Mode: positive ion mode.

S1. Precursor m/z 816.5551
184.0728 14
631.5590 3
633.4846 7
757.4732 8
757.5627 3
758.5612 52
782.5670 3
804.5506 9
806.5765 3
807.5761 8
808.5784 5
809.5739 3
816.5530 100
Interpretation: Tentative composition C45H80NNaO8P+. Retention 6.2 min.

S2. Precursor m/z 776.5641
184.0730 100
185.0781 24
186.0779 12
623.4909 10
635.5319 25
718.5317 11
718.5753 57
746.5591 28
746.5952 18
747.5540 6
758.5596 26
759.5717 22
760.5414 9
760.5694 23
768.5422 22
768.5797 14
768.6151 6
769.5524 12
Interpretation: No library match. Formula: undetermined. Mass differences fit H2O to 758.5596, CH2O to 746.5591. Retention 6.5 min.

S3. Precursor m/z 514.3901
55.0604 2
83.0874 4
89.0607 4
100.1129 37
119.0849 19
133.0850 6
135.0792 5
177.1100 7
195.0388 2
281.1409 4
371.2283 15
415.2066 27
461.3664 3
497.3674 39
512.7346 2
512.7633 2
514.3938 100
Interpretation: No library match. Formula: undetermined. Mass differences fit NH3 to 497.3674. Low-mass fragments fit 100.1129 C6H14N+, 89.0607 C4H9O2+. Retention 1.0 min.

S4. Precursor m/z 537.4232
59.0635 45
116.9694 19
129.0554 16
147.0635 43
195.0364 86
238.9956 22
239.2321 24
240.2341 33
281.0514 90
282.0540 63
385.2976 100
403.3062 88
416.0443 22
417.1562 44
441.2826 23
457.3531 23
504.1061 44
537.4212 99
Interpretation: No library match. Formula: undetermined. Low-mass fragments fit 129.0554 C6H9O3+. Retention 4.0 min.

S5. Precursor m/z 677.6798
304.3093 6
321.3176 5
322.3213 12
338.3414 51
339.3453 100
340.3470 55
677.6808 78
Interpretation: Tentative composition C44H87N2O2+. The selected precursor is its M+2 isotope peak. Retention 4.7 min.

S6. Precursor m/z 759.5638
184.0726 17 C5H15NO4P+
341.3228 5 C25H41+
401.1680 5
401.1924 19
667.4973 10 C38H70NO6P+•
759.5698 100 C41H80N2O8P+ precursor
Interpretation: Tentative composition C41H80N2O8P+. Confidence 0.74. Retention 3.7 min.

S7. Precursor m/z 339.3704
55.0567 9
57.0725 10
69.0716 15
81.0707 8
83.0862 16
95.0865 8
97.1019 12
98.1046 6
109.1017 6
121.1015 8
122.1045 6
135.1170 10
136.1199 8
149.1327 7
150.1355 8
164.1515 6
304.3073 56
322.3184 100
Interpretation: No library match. Formula: undetermined. Low-mass fragments fit 135.1170 C10H15+, 121.1015 C9H13+, 109.1017 C8H13+, 97.1019 C7H13+, 95.0865 C7H11+, 83.0862 C6H11+, 81.0707 C6H9+. Retention 4.6 min.

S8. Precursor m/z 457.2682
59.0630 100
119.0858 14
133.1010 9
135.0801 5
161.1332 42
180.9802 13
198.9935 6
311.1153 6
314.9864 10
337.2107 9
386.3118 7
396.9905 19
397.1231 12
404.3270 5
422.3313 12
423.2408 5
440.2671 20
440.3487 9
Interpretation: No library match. Formula: undetermined. Low-mass fragments fit 161.1332 C12H17+, 133.1010 C10H13+, 119.0858 C9H11+. Retention 1.0 min.

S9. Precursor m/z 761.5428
184.0731 100 C5H15NO4P+
185.0761 49
186.0777 36 C8H12NO4+
187.0796 5
759.1348 6
Interpretation: Tentative composition C40H78N2O9P+. Confidence 0.79. Retention 6.3 min.

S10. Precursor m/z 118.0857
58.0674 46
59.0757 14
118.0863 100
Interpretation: The ion is C5H12NO2+. Retention 1.1 min.

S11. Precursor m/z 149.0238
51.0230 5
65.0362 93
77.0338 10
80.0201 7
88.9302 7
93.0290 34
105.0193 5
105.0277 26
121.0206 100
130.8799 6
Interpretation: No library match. Formula: undetermined. Low-mass fragments fit 51.0230 C4H3+. Retention 0.2 min.

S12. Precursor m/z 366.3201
89.0607 17
133.0807 8
155.1830 4
177.1087 5
195.1243 50 C8H19O5+
349.2950 100 C19H41O5+
Interpretation: [M+NH4]+ of C19H40O5; a weak lead is 2-[2-[2-(2-undecoxyethoxy)ethoxy]ethoxy]ethanol, CCCCCCCCCCCOCCOCCOCCOCCO or something close to it. Likely class: Organooxygen compounds. Confidence 0.53. Retention 1.6 min.
Chance of each structure for C19H40O5 [M+NH4]+: 2-[2-[2-(2-undecoxyethoxy)ethoxy]ethoxy]ethanol, CCCCCCCCCCCOCCOCCOCCOCCO 0.53 | 2-[2-[2-[2-(8-methyldecoxy)ethoxy]ethoxy]ethoxy]ethanol, CCC(C)CCCCCCCOCCOCCOCCOCCO 0.03 | 2-[2-[2-[2-(3-methyldecoxy)ethoxy]ethoxy]ethoxy]ethanol, CCCCCCCC(C)CCOCCOCCOCCOCCO 0.03 | none of these 0.41

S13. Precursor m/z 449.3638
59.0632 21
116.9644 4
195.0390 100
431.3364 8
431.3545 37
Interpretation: Tentative composition C28H49O4+. A better scan would help confirm this. Retention 2.5 min.

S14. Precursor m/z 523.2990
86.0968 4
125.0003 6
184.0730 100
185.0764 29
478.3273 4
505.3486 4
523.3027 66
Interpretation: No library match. Ranked ion formulas (unconfirmed): C25H44N2NaO8+, score 0.11. Retention 1.7 min.

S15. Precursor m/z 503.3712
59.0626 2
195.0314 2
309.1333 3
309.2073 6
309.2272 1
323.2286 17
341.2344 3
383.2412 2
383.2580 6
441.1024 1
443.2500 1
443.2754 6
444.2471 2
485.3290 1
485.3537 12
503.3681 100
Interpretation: Tentative composition C29H52NaO5+. Another ion of the same compound would help confirm this. Retention 3.5 min.

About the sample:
Species: Homo sapiens
Study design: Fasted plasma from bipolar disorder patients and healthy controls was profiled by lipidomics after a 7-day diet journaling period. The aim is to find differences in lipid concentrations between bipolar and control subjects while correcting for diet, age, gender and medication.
Material: fasted plasma
Clinical group: bipolar disorder (type I)
Method: positive mode QTOF
Data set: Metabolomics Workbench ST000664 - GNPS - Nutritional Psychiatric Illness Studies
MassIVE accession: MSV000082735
